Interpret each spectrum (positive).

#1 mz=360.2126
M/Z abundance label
116.0763 7
132.1076 5
141.1044 20
142.0897 5
155.1196 11 C8H15N2O+
156.1033 30 C8H14NO2+
166.0890 7
183.1150 23
184.1023 9
200.1393 6 C9H18N3O2+
201.1253 100 C9H17N2O3+
202.1298 17
212.1004 7
213.1226 8
220.1065 7
251.1247 5 C9H19N2O6+
263.1362 7
279.1366 5 C14H19N2O4+
Which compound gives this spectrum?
C16H30N3O6+; most likely C16H29N3O6 as [M+H]+. No structure assigned. Eluted at 2.9 min.

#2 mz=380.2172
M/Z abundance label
120.0875 14
142.1230 10 C8H16NO+
143.1193 8 C7H15N2O+
166.0879 10 C9H12NO2+
171.1147 6 C8H15N2O2+
173.0940 9 C7H13N2O3+
177.0684 7
181.0990 7 C9H13N2O2+
187.1461 100 C9H19N2O2+
188.1494 19
197.1348 10 C15H17+
201.1284 13 C14H17O+
206.0467 6 C10H8NO4+
220.0648 16
221.1257 8
267.1334 13
363.1737 6
380.2122 6
Annotation?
C19H30N3O5+; most likely C19H29N3O5 as [M+H]+. No structure assigned. Eluted at 3.0 min.
Structure candidates for C19H29N3O5 [M+H]+, most likely first: 0.09 Leu-Thr-Phe, CC(C)CC(N)C(=O)NC(C(=O)NC(Cc1ccccc1)C(=O)O)C(C)O; 0.07 Thr-Leu-Phe, CC(C)CC(NC(=O)C(N)C(C)O)C(=O)NC(Cc1ccccc1)C(=O)O; 0.04 Thr-Ile-Phe, CCC(C)C(NC(=O)C(N)C(C)O)C(=O)NC(Cc1ccccc1)C(=O)O; 0.80 none of these

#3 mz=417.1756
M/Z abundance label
143.1169 5
173.1337 7 C13H17+
174.1396 6
177.0493 5
178.0490 9
179.0550 6 C6H11O6+
184.0783 5
200.1427 6
213.1236 5 C10H17N2O3+
225.1803 6
233.1275 5
234.1152 18 C13H16NO3+
241.0884 5 C15H13O3+
258.0865 100 C10H14N2O6+•
259.0913 13
262.0958 4
273.1338 5 C13H21O6+
327.0865 5
Identity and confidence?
Tentative composition C20H25N4O6+. Eluted at 2.9 min.

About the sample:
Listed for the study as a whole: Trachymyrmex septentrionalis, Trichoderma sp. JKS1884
Instrument: maXis
Time: day 0
Treatment: PBS control
Extract: dichloromethane:methanol 2:1
Material: fungus garden
Data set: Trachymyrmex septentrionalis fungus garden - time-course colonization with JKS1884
